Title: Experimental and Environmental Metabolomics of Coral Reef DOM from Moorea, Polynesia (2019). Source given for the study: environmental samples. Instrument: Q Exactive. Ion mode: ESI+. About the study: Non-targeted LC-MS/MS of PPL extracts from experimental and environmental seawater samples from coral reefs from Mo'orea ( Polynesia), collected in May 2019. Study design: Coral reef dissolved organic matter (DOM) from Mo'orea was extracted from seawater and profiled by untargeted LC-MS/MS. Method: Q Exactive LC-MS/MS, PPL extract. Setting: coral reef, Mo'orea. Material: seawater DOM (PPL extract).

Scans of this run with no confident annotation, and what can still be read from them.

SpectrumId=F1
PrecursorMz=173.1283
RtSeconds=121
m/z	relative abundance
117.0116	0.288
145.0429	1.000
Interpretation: Best ion formula, uncertain: C8H17N2O2+. This scan alone may not settle the call.

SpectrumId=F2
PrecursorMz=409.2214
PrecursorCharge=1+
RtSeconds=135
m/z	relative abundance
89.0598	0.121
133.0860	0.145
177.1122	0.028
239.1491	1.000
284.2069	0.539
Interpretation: Small ions: 133.0860 C6H13O3+, 89.0598 C4H9O2+.

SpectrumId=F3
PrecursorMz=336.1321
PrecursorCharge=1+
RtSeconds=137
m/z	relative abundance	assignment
89.0598	0.406	C4H9O2+
133.0859	0.374	C6H13O3+
151.0965	0.032
177.1121	0.051	C8H17O4+
195.1224	0.027
239.1489	1.000	C10H23O6+ (H3NO3S lost)
Interpretation: [M+NH4]+ of C10H22O9S; best candidate, uncertain: O=S(=O)(O)OCCOCCOCCOCCOCCO. Confidence 0.69.
Ranked candidates for C10H22O9S [M+NH4]+: O=S(=O)(O)OCCOCCOCCOCCOCCO (0.69); not listed (0.31)

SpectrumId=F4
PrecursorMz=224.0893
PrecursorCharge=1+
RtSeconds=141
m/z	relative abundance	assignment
87.0442	0.057	C4H7O2+
89.0598	0.014	C4H9O2+
91.0543	0.127	C7H7+
93.0700	0.009	C7H9+
99.0441	0.057	C5H7O2+
100.0475	0.049
101.0598	0.089	C5H9O2+
103.0390	0.029	C4H7O3+
113.9641	0.027
115.0390	0.013	C5H7O3+
115.0753	0.009	C6H11O2+
117.0547	0.052	C5H9O3+
118.0579	0.047
121.0498	0.023	C4H9O4+
131.0704	0.010	C6H11O3+ (C3H4NNaO lost)
131.1069	0.009	C7H15O2+ (C2NNaO2 lost)
132.1021	0.058	C6H14NO2+ (C3HNaO2 lost)
136.0760	0.009	C8H10NO+ (CH5NaO3 lost)
141.9588	0.023
145.0862	0.011	C7H13O3+ (C2H2NNaO lost)
149.0233	0.018
150.0267	0.009
154.0039	0.016
155.9745	0.014
159.9692	0.019
165.0548	0.013	C9H9O3+ (H6NNaO lost)
182.9020	0.018
188.0702	0.022
189.0760	0.013
189.1121	0.033
196.0966	0.011
200.9723	0.013
206.0805	0.019
206.1172	0.018
207.0304	0.040
224.0896	1.000	C9H15NNaO4+ precursor
Interpretation: Best ion formula, uncertain: C9H15NNaO4+. Confidence 0.58.

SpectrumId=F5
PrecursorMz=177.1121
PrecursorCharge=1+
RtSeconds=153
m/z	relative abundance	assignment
87.0441	0.038
88.9686	0.071
89.0598	0.307	C4H9O2+ (C4H8O2 lost)
90.9477	0.028
95.0855	0.020
99.0439	0.063	C5H7O2+ (C3H10O2 lost)
103.0391	0.064	C4H7O3+ (C4H10O lost)
107.9504	0.044
115.0389	0.024
115.0754	1.000	C6H11O2+ (C2H6O2 lost)
117.0546	0.068	C5H9O3+ (C3H8O lost)
120.0808	0.027
125.0024	0.023
125.9607	0.048
128.9508	0.386
131.0857	0.055
133.0860	0.026
135.9454	0.147
136.0869	0.076
146.9612	0.167
149.0235	0.161
153.9560	0.070
158.9616	0.036
159.0650	0.039
159.0808	0.041
160.0428	0.027
177.1127	0.061	C8H17O4+ precursor
Interpretation: Likely formula C8H16O4 ([M+H]+, ion C8H17O4+). Confidence 0.78.

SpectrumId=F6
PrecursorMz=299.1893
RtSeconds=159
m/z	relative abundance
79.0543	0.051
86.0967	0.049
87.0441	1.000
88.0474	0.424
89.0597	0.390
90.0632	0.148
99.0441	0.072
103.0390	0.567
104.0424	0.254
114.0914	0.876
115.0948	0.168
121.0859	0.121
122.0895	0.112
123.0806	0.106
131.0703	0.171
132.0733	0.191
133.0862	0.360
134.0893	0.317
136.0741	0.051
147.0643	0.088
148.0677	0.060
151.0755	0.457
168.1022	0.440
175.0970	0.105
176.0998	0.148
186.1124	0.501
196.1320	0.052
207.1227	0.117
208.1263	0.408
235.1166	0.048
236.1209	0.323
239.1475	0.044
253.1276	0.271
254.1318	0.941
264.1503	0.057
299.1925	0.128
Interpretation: Best ion formula, uncertain: C12H28NO7+. The selected precursor is its M+1 isotope peak. Confidence 0.52.

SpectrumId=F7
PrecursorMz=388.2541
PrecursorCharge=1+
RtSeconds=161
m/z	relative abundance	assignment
86.0966	0.030
87.0443	0.107	C4H7O2+
89.0598	1.000	C4H9O2+ from *CCOCCO
95.0489	0.021
114.0916	0.055
131.0701	0.035
133.0860	0.754	C6H13O3+ from *CCOCCOCCO
151.0960	0.026
177.1123	0.188	C8H17O4+ from *CCOCCOCCOCCO
195.1227	0.026
221.1389	0.025
239.1490	0.070	C10H23O6+ from *OCCOCCOCCOCCOCCO
283.1754	0.040
327.2007	0.027
371.2274	0.260	C16H35O9+ (NH3 lost)
Interpretation: Likely Octaethylene glycol, OCCOCCOCCOCCOCCOCCOCCOCCO (C16H34O9, [M+NH4]+). Class: Organooxygen compounds. Confidence 0.89.
Ranked candidates for C16H34O9 [M+NH4]+: Octaethylene glycol, OCCOCCOCCOCCOCCOCCOCCOCCO (0.89); not listed (0.11)

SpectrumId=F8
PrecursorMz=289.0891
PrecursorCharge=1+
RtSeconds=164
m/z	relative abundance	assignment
86.0967	0.010
87.0440	0.007	C4H7O2+
90.9768	0.006
97.0653	0.006	C6H9O+
114.0913	0.007
209.1174	0.011
226.1081	0.006
226.1444	0.008
231.0843	0.139	C8H16NaO6+ (C2H2O2 lost)
237.9088	0.015
289.0896	1.000	C10H18NaO8+ precursor
Interpretation: Best ion formula, uncertain: C10H18NaO8+. Another ion of the same compound would help confirm this. Confidence 0.80.

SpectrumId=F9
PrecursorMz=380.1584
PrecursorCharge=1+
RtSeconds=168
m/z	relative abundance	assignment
89.0598	0.583	C4H9O2+
133.0859	0.424	C6H13O3+
177.1122	0.130	C8H17O4+
195.1226	0.033
239.1488	0.024
283.1752	1.000	C12H27O7+ (H3NO3S lost)
300.2018	0.030
Interpretation: [M+NH4]+ of C12H26O10S; best candidate, uncertain: O=S(=O)(O)OCCOCCOCCOCCOCCOCCO. Class: Organic sulfuric acids and derivatives. Confidence 0.51.
Ranked candidates for C12H26O10S [M+NH4]+: O=S(=O)(O)OCCOCCOCCOCCOCCOCCO (0.51); not listed (0.49)

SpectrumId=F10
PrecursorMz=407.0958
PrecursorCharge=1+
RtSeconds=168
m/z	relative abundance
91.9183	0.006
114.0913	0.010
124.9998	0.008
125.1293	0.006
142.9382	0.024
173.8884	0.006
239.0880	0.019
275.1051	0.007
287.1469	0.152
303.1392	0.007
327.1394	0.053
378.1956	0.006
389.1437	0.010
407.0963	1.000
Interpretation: Precursor loses SO3 to 327.1394. Small ions: 114.0913 C6H12NO+.

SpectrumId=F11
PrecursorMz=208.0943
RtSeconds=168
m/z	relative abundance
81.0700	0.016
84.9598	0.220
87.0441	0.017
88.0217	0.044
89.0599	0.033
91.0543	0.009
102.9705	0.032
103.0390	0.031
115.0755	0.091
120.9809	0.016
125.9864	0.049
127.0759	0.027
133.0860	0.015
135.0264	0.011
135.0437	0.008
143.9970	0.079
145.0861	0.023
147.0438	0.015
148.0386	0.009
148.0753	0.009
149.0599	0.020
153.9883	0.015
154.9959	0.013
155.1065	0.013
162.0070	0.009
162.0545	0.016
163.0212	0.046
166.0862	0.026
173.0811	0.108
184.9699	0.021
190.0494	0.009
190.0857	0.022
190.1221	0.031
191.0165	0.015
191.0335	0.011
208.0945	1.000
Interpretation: Ion formula C9H15NNaO3+; adduct and structure open. Another ion of the same compound would help confirm this.

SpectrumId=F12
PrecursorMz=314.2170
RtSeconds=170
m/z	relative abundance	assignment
87.0441	0.296	C4H7O2+
89.0598	0.551	C4H9O2+
103.0390	1.000	C4H7O3+
103.0753	0.045	C5H11O2+
129.0547	0.050	C6H9O3+
131.0703	0.166	C6H11O3+
133.0859	0.295	C6H13O3+
147.0652	0.129	C6H11O4+
151.0966	0.023
163.0966	0.065	C7H15O4+
165.1122	0.023
175.0965	0.092
177.1122	0.118
191.0914	0.110
195.1227	0.031
219.1225	0.037
235.1175	0.022
239.1491	0.031
251.1490	0.060	C11H23O6+ (C2H9NO lost)
261.1330	0.026
269.1599	0.048	C11H25O7+ (C2H7N lost)
279.1440	0.123
297.1546	0.266
Interpretation: Best ion formula, uncertain: C13H32NO7+. Confidence 0.59.

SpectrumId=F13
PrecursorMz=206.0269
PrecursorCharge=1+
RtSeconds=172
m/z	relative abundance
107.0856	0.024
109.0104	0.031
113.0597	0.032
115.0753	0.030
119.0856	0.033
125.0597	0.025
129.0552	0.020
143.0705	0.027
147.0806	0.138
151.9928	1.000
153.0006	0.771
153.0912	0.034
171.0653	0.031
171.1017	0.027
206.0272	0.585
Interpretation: Ranked ion formulas (unconfirmed): C10H8NO2S+ (55% of fragment height).

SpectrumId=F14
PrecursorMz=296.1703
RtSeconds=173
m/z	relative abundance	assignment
81.9171	0.061
83.0492	0.171	C5H7O+
85.0286	0.052	C4H5O2+
86.0967	0.069	C5H12N+
87.0442	0.259	C4H7O2+
89.0598	0.679	C4H9O2+
99.0440	0.121	C5H7O2+
101.0595	0.144	C5H9O2+
102.0551	1.000	C4H8NO2+
103.0392	0.155	C4H7O3+
107.0701	0.066	C4H11O3+
111.0441	0.109	C6H7O2+
114.0913	0.155	C6H12NO+
117.0546	0.128	C5H9O3+
120.0808	0.082	C8H10N+
121.0843	0.081
129.0546	0.141	C6H9O3+
131.0708	0.075	C6H11O3+
133.0860	0.533	C6H13O3+
136.0758	0.107	C8H10NO+
137.0597	0.235	C8H9O2+
145.0495	0.543	C6H9O4+
147.0661	0.093	C6H11O4+
151.0966	0.282	C6H15O4+
155.0703	0.194	C8H11O3+
173.0812	0.174
178.7995	0.067
178.8152	0.072
233.1022	0.588	C10H17O6+ (C2H9NO lost)
243.0867	0.092
243.1222	0.078	C12H19O5+ (2 H2O + NH3 lost)
278.1034	0.076
278.1320	0.108
Interpretation: Likely formula C12H25NO7 ([M+H]+, ion C12H26NO7+). Confidence 0.80.

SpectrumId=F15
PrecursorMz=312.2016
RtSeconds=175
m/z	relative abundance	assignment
83.0492	0.097	C5H7O+
86.0964	0.047
87.0442	0.285	C4H7O2+
89.0598	0.334	C4H9O2+
99.0441	1.000	C5H7O2+
101.0598	0.253	C5H9O2+
103.0389	0.198	C4H7O3+
104.0425	0.031
107.0702	0.053	C4H11O3+
109.0648	0.028
113.0232	0.046	C5H5O3+
113.0594	0.036
114.0914	0.080
117.0546	0.360	C5H9O3+
127.0390	0.081	C6H7O3+
127.0746	0.052	C7H11O2+
131.0338	0.056	C5H7O4+
131.0706	0.042	C6H11O3+
133.0861	0.213	C6H13O3+
141.0547	0.048	C7H9O3+
145.0498	0.096	C6H9O4+
147.0652	0.035
151.0965	0.272	C6H15O4+
157.0496	0.055	C7H9O4+
161.0810	0.302	C7H13O4+
163.0955	0.032
171.0651	0.029
175.0599	0.046
195.1232	0.072	C8H19O5+
219.1225	0.033
249.0898	0.028
249.1330	0.080	C11H21O6+ (C2H9NO lost)
259.1197	0.039
259.1538	0.033
267.1438	0.258	C11H23O7+ (C2H7N lost)
277.1357	0.028
Interpretation: Best ion formula, uncertain: C13H30NO7+. Confidence 0.65.

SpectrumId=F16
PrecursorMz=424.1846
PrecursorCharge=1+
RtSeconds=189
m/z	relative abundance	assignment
87.0442	0.024
89.0598	0.787	C4H9O2+
133.0859	0.666	C6H13O3+
177.1122	0.163	C8H17O4+
221.1385	0.035
239.1490	0.037
283.1750	0.038
327.2015	1.000	C14H31O8+ (H3NO3S lost)
344.2280	0.078
Interpretation: [M+NH4]+ of C14H30O11S; best candidate, uncertain: O=S(=O)(O)OCCOCCOCCOCCOCCOCCOCCO. Class: Organic sulfuric acids and derivatives. Confidence 0.59.
Ranked candidates for C14H30O11S [M+NH4]+: O=S(=O)(O)OCCOCCOCCOCCOCCOCCOCCO (0.59); not listed (0.41)
